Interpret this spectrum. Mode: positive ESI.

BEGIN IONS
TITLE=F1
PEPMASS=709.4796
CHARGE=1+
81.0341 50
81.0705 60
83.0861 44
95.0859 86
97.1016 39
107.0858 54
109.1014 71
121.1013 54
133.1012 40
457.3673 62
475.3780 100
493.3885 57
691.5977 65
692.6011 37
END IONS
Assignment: Low-mass fragments fit 133.1012 C10H13+, 121.1013 C9H13+, 109.1014 C8H13+, 107.0858 C8H11+, 97.1016 C7H13+, 95.0859 C7H11+, 83.0861 C6H11+, 81.0705 C6H9+, 81.0341 C5H5O+. It comes off at 5.4 min.

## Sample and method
Species named by the depositors: Homo sapiens
Instrument: Q Exactive
Preparation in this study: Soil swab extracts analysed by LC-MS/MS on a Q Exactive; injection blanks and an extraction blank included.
This injection: time: 2 days since placement; treatment: corpse decomposition; health: pre rupture; setting: pine forest; material: soil beneath corpse left hip
Data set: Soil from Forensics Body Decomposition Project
